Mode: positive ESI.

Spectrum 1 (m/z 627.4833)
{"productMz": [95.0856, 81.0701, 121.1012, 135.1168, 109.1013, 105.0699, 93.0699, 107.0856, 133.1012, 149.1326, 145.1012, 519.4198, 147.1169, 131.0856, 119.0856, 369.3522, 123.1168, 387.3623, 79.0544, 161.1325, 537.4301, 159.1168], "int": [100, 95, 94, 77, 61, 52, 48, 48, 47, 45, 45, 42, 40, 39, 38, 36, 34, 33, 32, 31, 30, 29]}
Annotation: Likely formula C36H66O8 ([M+H]+, ion C36H67O8+). It comes off at 8.6 min.
Peak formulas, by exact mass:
  79.0544 C6H7+
  81.0701 C6H9+
  93.0699 C7H9+
  95.0856 C7H11+
  105.0699 C8H9+
  107.0856 C8H11+
  109.1013 C8H13+
  119.0856 C9H11+
  121.1012 C9H13+
  123.1168 C9H15+
  131.0856 C10H11+
  133.1012 C10H13+
  135.1168 C10H15+
  145.1012 C11H13+
  147.1169 C11H15+
  149.1326 C11H17+
  159.1168 C12H15+
  161.1325 C12H17+
  387.3623 C27H47O+
  537.4301 C36H57O3+

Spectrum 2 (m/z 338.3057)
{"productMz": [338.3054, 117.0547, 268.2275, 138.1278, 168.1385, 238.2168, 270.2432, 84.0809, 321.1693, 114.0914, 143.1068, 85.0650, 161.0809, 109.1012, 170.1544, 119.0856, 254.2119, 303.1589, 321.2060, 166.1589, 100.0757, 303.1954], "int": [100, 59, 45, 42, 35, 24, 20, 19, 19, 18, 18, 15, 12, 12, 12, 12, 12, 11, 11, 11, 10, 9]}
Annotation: Composition C21H40NO2+; not identified further. It comes off at 8.5 min.
Peak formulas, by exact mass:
  84.0809 C5H10N+
  85.0650 C5H9O+
  100.0757 C5H10NO+
  109.1012 C8H13+
  114.0914 C6H12NO+
  119.0856 C9H11+
  138.1278 C9H16N+
  143.1068 C8H15O2+
  166.1589 C11H20N+
  168.1385 C10H18NO+
  170.1544 C10H20NO+
  238.2168 C15H28NO+
  254.2119 C15H28NO2+
  268.2275 C16H30NO2+
  270.2432 C16H32NO2+
  338.3054 C21H40NO2+ (precursor)

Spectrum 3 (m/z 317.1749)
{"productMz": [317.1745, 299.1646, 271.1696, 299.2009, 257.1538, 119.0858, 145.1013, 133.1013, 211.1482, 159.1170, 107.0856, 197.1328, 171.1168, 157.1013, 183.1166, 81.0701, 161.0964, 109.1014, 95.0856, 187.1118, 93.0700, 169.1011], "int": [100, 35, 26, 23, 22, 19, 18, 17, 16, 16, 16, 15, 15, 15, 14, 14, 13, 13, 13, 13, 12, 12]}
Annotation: Likely formula C19H24O4 ([M+H]+, ion C19H25O4+). It comes off at 8.6 min.
Peak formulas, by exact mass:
  81.0701 C6H9+
  93.0700 C7H9+
  95.0856 C7H11+
  107.0856 C8H11+
  109.1014 C8H13+
  119.0858 C9H11+
  133.1013 C10H13+
  145.1013 C11H13+
  157.1013 C12H13+
  159.1170 C12H15+
  161.0964 C11H13O+
  169.1011 C13H13+
  171.1168 C13H15+
  183.1166 C14H15+
  187.1118 C13H15O+
  197.1328 C15H17+
  211.1482 C16H19+
  257.1538 C17H21O2+
  271.1696 C18H23O2+
  299.1646 C19H23O3+
  317.1745 C19H25O4+ (precursor)

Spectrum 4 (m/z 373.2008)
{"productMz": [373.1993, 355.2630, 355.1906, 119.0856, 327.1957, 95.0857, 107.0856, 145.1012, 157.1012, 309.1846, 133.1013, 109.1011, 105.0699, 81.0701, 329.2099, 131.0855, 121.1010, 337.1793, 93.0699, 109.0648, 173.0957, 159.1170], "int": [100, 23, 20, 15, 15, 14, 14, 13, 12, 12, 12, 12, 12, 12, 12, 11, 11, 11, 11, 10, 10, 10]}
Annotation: Composition C22H29O5+; not identified further. It comes off at 8.8 min.
Peak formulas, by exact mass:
  81.0701 C6H9+
  93.0699 C7H9+
  95.0857 C7H11+
  105.0699 C8H9+
  107.0856 C8H11+
  109.0648 C7H9O+
  109.1011 C8H13+
  119.0856 C9H11+
  121.1010 C9H13+
  131.0855 C10H11+
  133.1013 C10H13+
  145.1012 C11H13+
  157.1012 C12H13+
  159.1170 C12H15+
  173.0957 C12H13O+
  309.1846 C21H25O2+
  327.1957 C21H27O3+
  337.1793 C22H25O3+
  355.1906 C22H27O4+
  373.1993 C22H29O5+ (precursor)

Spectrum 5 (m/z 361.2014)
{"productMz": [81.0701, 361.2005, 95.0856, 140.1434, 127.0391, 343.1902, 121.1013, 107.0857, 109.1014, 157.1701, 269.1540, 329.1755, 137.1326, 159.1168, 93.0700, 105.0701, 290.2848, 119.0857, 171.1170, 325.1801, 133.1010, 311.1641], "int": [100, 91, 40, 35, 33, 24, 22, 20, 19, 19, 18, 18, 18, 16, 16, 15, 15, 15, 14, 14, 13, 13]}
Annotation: Losses from the precursor: H2O to 343.1902, CH4O to 329.1755, 2 H2O to 325.1801. Low-mass fragments fit 171.1170 C13H15+, 159.1168 C12H15+, 157.1701 C9H21N2+, 140.1434 C9H18N+, 137.1326 C10H17+, 133.1010 C10H13+, 127.0391 C6H7O3+, 121.1013 C9H13+, 119.0857 C9H11+, 109.1014 C8H13+, 107.0857 C8H11+, 105.0701 C8H9+, 95.0856 C7H11+, 93.0700 C7H9+, 81.0701 C6H9+. No confident formula. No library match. It comes off at 8.7 min.

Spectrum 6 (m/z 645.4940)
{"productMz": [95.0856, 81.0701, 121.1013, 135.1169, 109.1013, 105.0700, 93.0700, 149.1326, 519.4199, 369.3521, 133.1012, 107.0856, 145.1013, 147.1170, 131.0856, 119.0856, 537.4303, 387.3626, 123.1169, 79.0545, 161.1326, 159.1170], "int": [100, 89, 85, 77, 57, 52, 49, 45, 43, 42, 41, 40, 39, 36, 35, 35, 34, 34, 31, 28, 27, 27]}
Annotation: Ion formula probably C36H69O9+. Another ion of the same compound would help confirm this. It comes off at 8.7 min.
Peak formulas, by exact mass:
  79.0545 C6H7+
  81.0701 C6H9+
  93.0700 C7H9+
  95.0856 C7H11+
  105.0700 C8H9+
  107.0856 C8H11+
  109.1013 C8H13+
  119.0856 C9H11+
  121.1013 C9H13+
  123.1169 C9H15+
  131.0856 C10H11+
  133.1012 C10H13+
  135.1169 C10H15+
  145.1013 C11H13+
  147.1170 C11H15+
  149.1326 C11H17+
  159.1170 C12H15+
  161.1326 C12H17+

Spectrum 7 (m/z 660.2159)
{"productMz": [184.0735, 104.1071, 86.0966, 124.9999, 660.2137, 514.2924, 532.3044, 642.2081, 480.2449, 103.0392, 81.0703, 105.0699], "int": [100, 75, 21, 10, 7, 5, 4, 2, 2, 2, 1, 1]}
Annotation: Low-mass fragments fit 104.1071 C5H14NO+, 86.0966 C5H12N+. No confident formula. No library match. It comes off at 8.6 min.

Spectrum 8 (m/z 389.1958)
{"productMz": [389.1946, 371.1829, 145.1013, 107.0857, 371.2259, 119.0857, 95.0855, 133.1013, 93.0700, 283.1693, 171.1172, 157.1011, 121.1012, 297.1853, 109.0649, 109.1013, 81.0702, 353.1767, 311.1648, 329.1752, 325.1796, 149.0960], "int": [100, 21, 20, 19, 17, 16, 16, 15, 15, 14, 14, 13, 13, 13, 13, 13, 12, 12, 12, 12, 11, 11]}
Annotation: Composition C22H29O6+; not identified further. It comes off at 8.6 min.
Peak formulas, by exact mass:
  81.0702 C6H9+
  93.0700 C7H9+
  95.0855 C7H11+
  107.0857 C8H11+
  109.0649 C7H9O+
  109.1013 C8H13+
  119.0857 C9H11+
  121.1012 C9H13+
  133.1013 C10H13+
  145.1013 C11H13+
  149.0960 C10H13O+
  157.1011 C12H13+
  171.1172 C13H15+
  283.1693 C19H23O2+
  297.1853 C20H25O2+
  311.1648 C20H23O3+
  325.1796 C21H25O3+
  329.1752 C20H25O4+
  389.1946 C22H29O6+ (precursor)

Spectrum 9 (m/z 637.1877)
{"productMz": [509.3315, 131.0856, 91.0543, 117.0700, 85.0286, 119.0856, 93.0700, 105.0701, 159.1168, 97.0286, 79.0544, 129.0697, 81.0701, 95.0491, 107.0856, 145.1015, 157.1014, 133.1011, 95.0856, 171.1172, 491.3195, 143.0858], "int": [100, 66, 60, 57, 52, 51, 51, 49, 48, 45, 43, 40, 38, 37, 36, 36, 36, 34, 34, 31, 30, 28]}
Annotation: Low-mass fragments fit 171.1172 C13H15+, 159.1168 C12H15+, 157.1014 C12H13+, 145.1015 C11H13+, 143.0858 C11H11+, 133.1011 C10H13+, 131.0856 C10H11+, 129.0697 C10H9+, 119.0856 C9H11+, 117.0700 C9H9+, 107.0856 C8H11+, 105.0701 C8H9+, 97.0286 C5H5O2+, 95.0856 C7H11+, 95.0491 C6H7O+, 93.0700 C7H9+, 91.0543 C7H7+, 85.0286 C4H5O2+, 81.0701 C6H9+, 79.0544 C6H7+. No confident formula. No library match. It comes off at 8.8 min.

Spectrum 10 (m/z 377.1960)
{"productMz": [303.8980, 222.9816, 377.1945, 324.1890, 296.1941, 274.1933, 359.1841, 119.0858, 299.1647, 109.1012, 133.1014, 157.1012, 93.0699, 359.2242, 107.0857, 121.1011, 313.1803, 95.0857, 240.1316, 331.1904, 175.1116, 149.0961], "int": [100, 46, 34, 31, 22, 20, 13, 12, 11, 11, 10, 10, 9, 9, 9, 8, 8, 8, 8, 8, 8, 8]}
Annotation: Likely formula C21H28O6 ([M+H]+, ion C21H29O6+). Some main peaks are unassigned, so the spectrum may be mixed. It comes off at 9.0 min.

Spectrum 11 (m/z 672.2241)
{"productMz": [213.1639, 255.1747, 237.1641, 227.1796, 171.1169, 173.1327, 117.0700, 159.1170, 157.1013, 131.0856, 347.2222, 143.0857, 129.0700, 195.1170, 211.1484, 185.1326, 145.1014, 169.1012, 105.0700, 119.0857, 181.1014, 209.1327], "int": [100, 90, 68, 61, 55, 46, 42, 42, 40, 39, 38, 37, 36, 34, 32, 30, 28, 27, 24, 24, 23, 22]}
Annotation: Low-mass fragments fit 173.1327 C13H17+, 171.1169 C13H15+, 169.1012 C13H13+, 159.1170 C12H15+, 157.1013 C12H13+, 145.1014 C11H13+, 143.0857 C11H11+, 131.0856 C10H11+, 129.0700 C10H9+, 119.0857 C9H11+, 117.0700 C9H9+, 105.0700 C8H9+. No confident formula. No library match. It comes off at 9.0 min.

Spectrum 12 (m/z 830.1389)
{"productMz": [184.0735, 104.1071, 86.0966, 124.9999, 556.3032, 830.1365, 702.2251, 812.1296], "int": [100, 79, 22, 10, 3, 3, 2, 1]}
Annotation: Low-mass fragments fit 104.1071 C5H14NO+, 86.0966 C5H12N+. No confident formula. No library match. It comes off at 8.5 min.

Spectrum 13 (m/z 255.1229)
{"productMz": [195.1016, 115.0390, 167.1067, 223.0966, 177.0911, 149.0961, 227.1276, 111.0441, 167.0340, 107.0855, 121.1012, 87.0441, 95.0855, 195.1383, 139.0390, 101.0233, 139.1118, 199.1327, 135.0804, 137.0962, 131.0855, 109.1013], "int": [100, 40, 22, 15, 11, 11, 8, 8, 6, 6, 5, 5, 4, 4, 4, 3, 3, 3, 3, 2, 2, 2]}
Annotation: Likely formula C13H18O5 ([M+H]+, ion C13H19O5+). It comes off at 8.9 min.
Peak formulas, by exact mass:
  87.0441 C4H7O2+
  95.0855 C7H11+
  107.0855 C8H11+
  111.0441 C6H7O2+
  115.0390 C5H7O3+
  121.1012 C9H13+
  149.0961 C10H13O+
  167.0340 C8H7O4+
  167.1067 C10H15O2+
  177.0911 C11H13O2+
  195.1016 C11H15O3+
  223.0966 C12H15O4+
  227.1276 C12H19O4+

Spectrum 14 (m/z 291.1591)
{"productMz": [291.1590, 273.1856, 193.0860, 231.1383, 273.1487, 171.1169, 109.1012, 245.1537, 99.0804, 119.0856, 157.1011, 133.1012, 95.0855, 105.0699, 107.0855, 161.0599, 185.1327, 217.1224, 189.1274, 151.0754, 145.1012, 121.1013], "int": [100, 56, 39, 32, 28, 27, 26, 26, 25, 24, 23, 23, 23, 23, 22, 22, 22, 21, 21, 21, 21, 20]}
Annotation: Composition C17H23O4+; not identified further. It comes off at 8.9 min.
Peak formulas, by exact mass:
  95.0855 C7H11+
  99.0804 C6H11O+
  105.0699 C8H9+
  107.0855 C8H11+
  109.1012 C8H13+
  119.0856 C9H11+
  121.1013 C9H13+
  133.1012 C10H13+
  145.1012 C11H13+
  151.0754 C9H11O2+
  157.1011 C12H13+
  161.0599 C10H9O2+
  171.1169 C13H15+
  185.1327 C14H17+
  189.1274 C13H17O+
  193.0860 C11H13O3+
  217.1224 C14H17O2+
  231.1383 C15H19O2+
  245.1537 C16H21O2+
  273.1487 C17H21O3+
  291.1590 C17H23O4+ (precursor)

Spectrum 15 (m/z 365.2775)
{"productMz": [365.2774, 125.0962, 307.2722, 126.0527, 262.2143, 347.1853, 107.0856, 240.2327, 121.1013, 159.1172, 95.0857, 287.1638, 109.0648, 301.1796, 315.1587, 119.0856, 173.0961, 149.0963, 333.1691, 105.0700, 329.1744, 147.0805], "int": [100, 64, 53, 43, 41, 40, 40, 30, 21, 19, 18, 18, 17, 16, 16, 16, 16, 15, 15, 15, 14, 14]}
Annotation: Tentatively Lauramidopropyl betaine, CCCCCCCCCCCC(=O)NCCC[N+](C)(C)CC(=O)[O-] or a related isomer (C19H38N2O3, [M+Na]+). It comes off at 8.6 min.
Peak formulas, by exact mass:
  95.0857 C7H11+
  105.0700 C8H9+
  107.0856 C8H11+
  109.0648 C7H9O+
  119.0856 C9H11+
  121.1013 C9H13+
  125.0962 C8H13O+
  126.0527 C4H9NNaO2+
  147.0805 C10H11O+
  149.0963 C10H13O+
  159.1172 C12H15+
  173.0961 C12H13O+
  240.2327 C15H30NO+
  262.2143 C15H29NNaO+
  307.2722 C17H36N2NaO+
  365.2774 C19H38N2NaO3+ (precursor)
Chance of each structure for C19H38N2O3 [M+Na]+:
  Lauramidopropyl betaine, CCCCCCCCCCCC(=O)NCCC[N+](C)(C)CC(=O)[O-] 0.66
  other 0.34

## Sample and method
Source given for the study: environmental samples
Mass spectrometer: Q Exactive
Material: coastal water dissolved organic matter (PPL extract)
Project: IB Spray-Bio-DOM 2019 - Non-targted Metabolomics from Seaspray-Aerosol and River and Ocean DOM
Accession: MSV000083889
